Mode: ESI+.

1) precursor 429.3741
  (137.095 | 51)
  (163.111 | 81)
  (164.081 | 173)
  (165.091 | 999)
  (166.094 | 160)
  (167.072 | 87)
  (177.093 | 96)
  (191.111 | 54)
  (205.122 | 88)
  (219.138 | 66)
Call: Ion formula C29H49O2+; adduct and structure open. This scan alone may not settle the call. (p = 0.96). Retention time: 553 s.
Peaks:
  m/z 165.091 C10H13O2+
  m/z 205.122 C13H17O2+
  m/z 219.138 C14H19O2+

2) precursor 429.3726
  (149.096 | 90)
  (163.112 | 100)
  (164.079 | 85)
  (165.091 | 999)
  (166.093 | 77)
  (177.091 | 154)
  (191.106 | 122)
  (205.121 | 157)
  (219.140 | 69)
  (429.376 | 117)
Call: Tentative composition C29H49O2+. (p = 0.58). Retention time: 567 s.
Peaks:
  m/z 149.096 C10H13O+
  m/z 163.112 C11H15O+
  m/z 165.091 C10H13O2+
  m/z 177.091 C11H13O2+
  m/z 191.106 C12H15O2+
  m/z 205.121 C13H17O2+
  m/z 429.376 C29H49O2+ precursor
Candidates, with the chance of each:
  Cc1c(C)c2c(c(C)c1O)C=CC(C)(CCCC(C)CCCC(C)CCCC(C)C)O2 as [M+H]+ (30%)
  Tocopherylquinone, CC1=C(C)C(=O)C(CCC(C)(O)CCCC(C)CCCC(C)CCCC(C)C)=C(C)C1=O as [M+H-H2O]+ (7%)
  none of these (63%)

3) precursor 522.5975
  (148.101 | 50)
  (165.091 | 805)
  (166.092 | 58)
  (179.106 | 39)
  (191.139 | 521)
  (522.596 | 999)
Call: Ion formula C36H76N+; adduct and structure open. This scan alone may not settle the call. Much of the strong signal is not assigned to this ion. Retention time: 599 s.

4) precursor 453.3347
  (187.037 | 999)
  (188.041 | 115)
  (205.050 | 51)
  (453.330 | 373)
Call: Tentative composition C28H46NaO3+. (p = 0.58). Retention time: 605 s.
Peaks:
  m/z 187.037 C9H8NaO3+
  m/z 453.330 C28H46NaO3+ precursor
Candidates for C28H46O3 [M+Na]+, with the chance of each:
  Cc1c(O)cc2c(c1C=O)OC(C)(CCCC(C)CCCC(C)CCCC(C)C)CC2 (11%)
  Cc1cc(O)c(C=O)c2c1OC(C)(CCCC(C)CCCC(C)CCCC(C)C)CC2 (10%)
  CC(=O)c1c(O)ccc2c1OC(C)(CCCC(C)CCCC(C)CCCC(C)C)CC2 (6%)
  CC(=O)c1cc2c(cc1O)OC(C)(CCCC(C)CCCC(C)CCCC(C)C)CC2 (4%)
  none of these (69%)

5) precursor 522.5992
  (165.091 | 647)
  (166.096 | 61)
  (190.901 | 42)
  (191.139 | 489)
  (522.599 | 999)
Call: Tentative composition C36H76N+. This scan alone may not settle the call. Much of the strong signal is not assigned to this ion. Retention time: 607 s.

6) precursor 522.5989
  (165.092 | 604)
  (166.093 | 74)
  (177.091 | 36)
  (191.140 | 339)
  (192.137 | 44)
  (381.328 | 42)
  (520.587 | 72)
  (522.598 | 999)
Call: Tentative composition C36H76N+. This scan alone may not settle the call. Retention time: 609 s.

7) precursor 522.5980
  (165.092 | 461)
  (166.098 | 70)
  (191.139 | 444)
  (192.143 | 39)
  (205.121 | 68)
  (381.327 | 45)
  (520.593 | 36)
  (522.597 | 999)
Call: Ion formula C36H76N+; adduct and structure open. This scan alone may not settle the call. Retention time: 610 s.

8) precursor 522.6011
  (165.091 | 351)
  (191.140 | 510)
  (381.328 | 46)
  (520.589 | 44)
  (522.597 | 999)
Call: Tentative composition C36H76N+. This scan alone may not settle the call. Retention time: 614 s.

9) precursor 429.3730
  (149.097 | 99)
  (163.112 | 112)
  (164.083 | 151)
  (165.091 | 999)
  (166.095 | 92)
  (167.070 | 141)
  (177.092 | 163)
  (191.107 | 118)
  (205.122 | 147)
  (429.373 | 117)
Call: C29H49O2+; most likely C29H48O2 as [M+H]+. No structure assigned. (p = 0.73). Retention time: 616 s.
Peaks:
  m/z 149.097 C10H13O+
  m/z 163.112 C11H15O+
  m/z 164.083 C10H12O2+•
  m/z 165.091 C10H13O2+
  m/z 177.092 C11H13O2+
  m/z 191.107 C12H15O2+
  m/z 205.122 C13H17O2+
  m/z 429.373 C29H49O2+ precursor
Candidates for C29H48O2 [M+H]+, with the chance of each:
  C=C(C)CCCC(C)CCCC(C)CCCC1(C)CCc2c(C)c(O)c(C)c(C)c2O1 (30%)
  C=C(C)C(CCC(C)CCCC(C)C)CCC1(C)CCc2c(C)c(O)c(C)c(C)c2O1 (3%)
  none of these (67%)

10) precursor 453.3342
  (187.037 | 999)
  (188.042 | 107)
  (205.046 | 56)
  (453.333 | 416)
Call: Tentative composition C28H46NaO3+. (p = 0.58). Retention time: 616 s.
Peaks:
  m/z 187.037 C9H8NaO3+
  m/z 453.333 C28H46NaO3+ precursor
Candidates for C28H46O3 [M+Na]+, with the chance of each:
  Cc1c(O)cc2c(c1C=O)OC(C)(CCCC(C)CCCC(C)CCCC(C)C)CC2 (11%)
  Cc1cc(O)c(C=O)c2c1OC(C)(CCCC(C)CCCC(C)CCCC(C)C)CC2 (10%)
  CC(=O)c1c(O)ccc2c1OC(C)(CCCC(C)CCCC(C)CCCC(C)C)CC2 (6%)
  CC(=O)c1cc2c(cc1O)OC(C)(CCCC(C)CCCC(C)CCCC(C)C)CC2 (4%)
  none of these (69%)

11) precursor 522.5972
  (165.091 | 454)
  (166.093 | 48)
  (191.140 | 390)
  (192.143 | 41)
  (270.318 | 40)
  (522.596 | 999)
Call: Tentative composition C36H76N+. This scan alone may not settle the call. Retention time: 617 s.

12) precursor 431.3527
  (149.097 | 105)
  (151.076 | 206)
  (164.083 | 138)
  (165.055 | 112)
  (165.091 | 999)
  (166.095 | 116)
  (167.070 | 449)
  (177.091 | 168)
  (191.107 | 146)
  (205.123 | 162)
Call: Tentative composition C28H47O3+. This scan alone may not settle the call. (p = 0.61). Retention time: 631 s.
Peaks:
  m/z 149.097 C10H13O+
  m/z 151.076 C9H11O2+
  m/z 164.083 C10H12O2+•
  m/z 165.055 C9H9O3+
  m/z 165.091 C10H13O2+
  m/z 167.070 C9H11O3+
  m/z 177.091 C11H13O2+
  m/z 191.107 C12H15O2+
  m/z 205.123 C13H17O2+
Candidates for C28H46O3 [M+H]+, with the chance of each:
  CC1=C(C)C2=C(CCC(C)(CCCC(C)CCCC(C)CCCC(C)C)O2)C(=O)C1=O (6%)
  CC(=CCC1=C(O)C(C)=C(C)C(=O)C1=O)CCCC(C)CCCC(C)CCCC(C)C (3%)
  Cc1c(O)cc2c(c1C)OC(C)(CCCC(C)CCCC(C)CCCC(C)C)CC2=O (3%)
  none of these (88%)

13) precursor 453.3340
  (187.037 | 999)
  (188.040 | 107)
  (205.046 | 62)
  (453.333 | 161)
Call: Tentative composition C28H46NaO3+. (p = 0.58). Retention time: 639 s.
Peaks:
  m/z 187.037 C9H8NaO3+
  m/z 453.333 C28H46NaO3+ precursor
Candidates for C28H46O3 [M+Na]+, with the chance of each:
  Cc1c(O)cc2c(c1C=O)OC(C)(CCCC(C)CCCC(C)CCCC(C)C)CC2 (11%)
  Cc1cc(O)c(C=O)c2c1OC(C)(CCCC(C)CCCC(C)CCCC(C)C)CC2 (10%)
  CC(=O)c1c(O)ccc2c1OC(C)(CCCC(C)CCCC(C)CCCC(C)C)CC2 (6%)
  CC(=O)c1cc2c(cc1O)OC(C)(CCCC(C)CCCC(C)CCCC(C)C)CC2 (4%)
  none of these (69%)

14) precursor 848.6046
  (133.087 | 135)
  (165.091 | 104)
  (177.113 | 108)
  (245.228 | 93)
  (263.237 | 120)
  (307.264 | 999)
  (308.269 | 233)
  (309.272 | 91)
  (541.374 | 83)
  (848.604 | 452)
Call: Formula: undetermined. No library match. Retention time: 640 s.

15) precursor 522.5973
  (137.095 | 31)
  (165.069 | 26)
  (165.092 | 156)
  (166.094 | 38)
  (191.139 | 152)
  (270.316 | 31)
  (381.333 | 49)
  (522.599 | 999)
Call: Ion formula C36H76N+; adduct and structure open. This scan alone may not settle the call. Retention time: 646 s.

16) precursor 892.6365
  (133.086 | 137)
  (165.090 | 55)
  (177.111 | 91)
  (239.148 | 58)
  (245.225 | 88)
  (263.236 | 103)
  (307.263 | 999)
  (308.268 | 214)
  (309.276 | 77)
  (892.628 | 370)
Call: Formula: undetermined. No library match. Retention time: 647 s.

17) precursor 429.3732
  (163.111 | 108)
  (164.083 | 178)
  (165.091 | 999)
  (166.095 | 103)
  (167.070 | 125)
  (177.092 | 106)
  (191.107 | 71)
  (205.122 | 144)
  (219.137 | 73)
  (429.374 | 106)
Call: Tentative composition C29H49O2+. (p = 0.58). Retention time: 649 s.
Peaks:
  m/z 163.111 C11H15O+
  m/z 164.083 C10H12O2+•
  m/z 165.091 C10H13O2+
  m/z 191.107 C12H15O2+
  m/z 205.122 C13H17O2+
  m/z 219.137 C14H19O2+
  m/z 429.374 C29H49O2+ precursor
Candidates, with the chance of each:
  Cc1c(C)c2c(c(C)c1O)C=CC(C)(CCCC(C)CCCC(C)CCCC(C)C)O2 as [M+H]+ (30%)
  Tocopherylquinone, CC1=C(C)C(=O)C(CCC(C)(O)CCCC(C)CCCC(C)CCCC(C)C)=C(C)C1=O as [M+H-H2O]+ (7%)
  none of these (63%)

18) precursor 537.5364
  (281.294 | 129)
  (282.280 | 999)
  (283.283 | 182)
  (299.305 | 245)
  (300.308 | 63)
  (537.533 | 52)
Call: [M+H]+ of C34H68N2O2; a weak lead is N-[2-(hexadecanoylamino)ethyl]hexadecanamide, CCCCCCCCCCCCCCCC(=O)NCCNC(=O)CCCCCCCCCCCCCCC or something close to it. Class: Fatty Acyls. (p = 0.68). Retention time: 654 s.
Peaks:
  m/z 281.294 C18H37N2+
  m/z 282.280 C18H36NO+
  m/z 299.305 C18H39N2O+
  m/z 537.533 C34H69N2O2+ precursor
Candidates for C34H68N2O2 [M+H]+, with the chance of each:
  N-[2-(hexadecanoylamino)ethyl]hexadecanamide, CCCCCCCCCCCCCCCC(=O)NCCNC(=O)CCCCCCCCCCCCCCC (68%)
  none of these (32%)

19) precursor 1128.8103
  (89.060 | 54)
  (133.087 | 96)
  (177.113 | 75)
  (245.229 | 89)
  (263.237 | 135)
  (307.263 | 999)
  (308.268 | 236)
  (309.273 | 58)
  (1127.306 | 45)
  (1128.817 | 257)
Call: By mass alone: 89.060 C4H9O2+. Formula: undetermined. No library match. Retention time: 660 s.

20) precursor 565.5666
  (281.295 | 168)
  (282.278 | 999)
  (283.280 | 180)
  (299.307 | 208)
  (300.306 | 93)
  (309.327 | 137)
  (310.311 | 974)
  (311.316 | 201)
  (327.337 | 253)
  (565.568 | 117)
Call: [M+H]+ of C36H72N2O2; a weak lead is N-[2-(hexadecanoylamino)ethyl]octadecanamide, CCCCCCCCCCCCCCCCCC(=O)NCCNC(=O)CCCCCCCCCCCCCCC or something close to it. Class: Fatty Acyls. (p = 0.52). Retention time: 669 s.
Peaks:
  m/z 281.295 C18H37N2+
  m/z 282.278 C18H36NO+
  m/z 299.307 C18H39N2O+
  m/z 309.327 C20H41N2+
  m/z 310.311 C20H40NO+
  m/z 327.337 C20H43N2O+
  m/z 565.568 C36H73N2O2+ precursor
Candidates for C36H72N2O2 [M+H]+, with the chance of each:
  N-[2-(hexadecanoylamino)ethyl]octadecanamide, CCCCCCCCCCCCCCCCCC(=O)NCCNC(=O)CCCCCCCCCCCCCCC (43%)
  none of these (57%)

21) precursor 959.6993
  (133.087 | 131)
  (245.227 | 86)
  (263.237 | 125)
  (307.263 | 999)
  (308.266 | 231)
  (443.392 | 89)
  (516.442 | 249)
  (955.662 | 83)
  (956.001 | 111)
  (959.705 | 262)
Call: Formula: undetermined. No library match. Retention time: 672 s.

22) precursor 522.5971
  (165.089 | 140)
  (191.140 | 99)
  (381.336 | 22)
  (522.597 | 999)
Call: Ion formula C36H76N+; adduct and structure open. This scan alone may not settle the call. Retention time: 677 s.

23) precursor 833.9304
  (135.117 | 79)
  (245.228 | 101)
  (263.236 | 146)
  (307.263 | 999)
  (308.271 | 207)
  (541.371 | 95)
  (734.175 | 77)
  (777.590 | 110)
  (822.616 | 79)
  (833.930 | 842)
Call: By mass alone: 135.117 C10H15+. Formula: undetermined. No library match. Retention time: 678 s.

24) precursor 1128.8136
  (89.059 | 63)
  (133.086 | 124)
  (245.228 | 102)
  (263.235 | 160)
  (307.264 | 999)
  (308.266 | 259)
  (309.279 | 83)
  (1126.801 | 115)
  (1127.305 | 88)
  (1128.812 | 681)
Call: By mass alone: 89.059 C4H9O2+. Formula: undetermined. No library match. Retention time: 702 s.

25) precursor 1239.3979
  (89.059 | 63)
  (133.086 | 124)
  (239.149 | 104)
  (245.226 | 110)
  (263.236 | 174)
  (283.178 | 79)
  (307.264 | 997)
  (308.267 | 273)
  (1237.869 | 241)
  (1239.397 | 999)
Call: By mass alone: 89.059 C4H9O2+. Formula: undetermined. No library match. Retention time: 706 s.

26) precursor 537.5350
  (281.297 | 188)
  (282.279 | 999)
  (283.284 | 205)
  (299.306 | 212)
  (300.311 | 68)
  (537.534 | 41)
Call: [M+H]+ of C34H68N2O2; a weak lead is N-[2-(hexadecanoylamino)ethyl]hexadecanamide, CCCCCCCCCCCCCCCC(=O)NCCNC(=O)CCCCCCCCCCCCCCC or something close to it. Class: Fatty Acyls. (p = 0.68). Retention time: 718 s.
Peaks:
  m/z 282.279 C18H36NO+
  m/z 299.306 C18H39N2O+
  m/z 537.534 C34H69N2O2+ precursor
Candidates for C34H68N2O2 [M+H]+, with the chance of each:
  N-[2-(hexadecanoylamino)ethyl]hexadecanamide, CCCCCCCCCCCCCCCC(=O)NCCNC(=O)CCCCCCCCCCCCCCC (68%)
  none of these (32%)

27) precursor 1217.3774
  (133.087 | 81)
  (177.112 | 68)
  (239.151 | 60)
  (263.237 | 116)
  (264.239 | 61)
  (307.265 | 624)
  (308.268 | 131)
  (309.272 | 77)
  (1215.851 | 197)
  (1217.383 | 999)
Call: Formula: undetermined. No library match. Retention time: 769 s.

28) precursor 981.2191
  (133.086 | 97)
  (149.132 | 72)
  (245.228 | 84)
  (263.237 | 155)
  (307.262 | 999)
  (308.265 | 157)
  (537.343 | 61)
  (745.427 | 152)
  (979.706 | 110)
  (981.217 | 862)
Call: By mass alone: 149.132 C11H17+. Formula: undetermined. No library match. Retention time: 778 s.

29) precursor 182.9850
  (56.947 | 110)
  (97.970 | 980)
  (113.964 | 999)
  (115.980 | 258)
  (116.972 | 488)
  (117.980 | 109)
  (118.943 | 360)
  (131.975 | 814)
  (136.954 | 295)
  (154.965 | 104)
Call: Likely inorganic or metal-containing ion. (p = 0.80). Retention time: 800 s.

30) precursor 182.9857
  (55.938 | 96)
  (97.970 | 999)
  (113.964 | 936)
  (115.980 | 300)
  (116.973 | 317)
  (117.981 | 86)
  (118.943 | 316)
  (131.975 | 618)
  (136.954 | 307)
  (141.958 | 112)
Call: Likely inorganic or metal-containing ion. (p = 0.80). Retention time: 804 s.

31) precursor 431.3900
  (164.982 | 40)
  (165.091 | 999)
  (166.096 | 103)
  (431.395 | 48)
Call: [M+H]+ of C29H50O2; probably alpha-Tocopherol, Cc1c(C)c2c(c(C)c1O)CCC(C)(CCCC(C)CCCC(C)CCCC(C)C)O2 or a near isomer. Class: Prenol lipids. This scan alone may not settle the call. (p = 0.78). Retention time: 828 s.
Peaks:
  m/z 165.091 C10H13O2+
Candidates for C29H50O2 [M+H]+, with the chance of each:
  alpha-Tocopherol, Cc1c(C)c2c(c(C)c1O)CCC(C)(CCCC(C)CCCC(C)CCCC(C)C)O2 (11%)
  none of these (89%)

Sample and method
Mass spectrometer: maXis
Method: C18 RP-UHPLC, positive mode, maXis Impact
Run type: blank
Project: GFOP - Food - Plate8 normalLQ
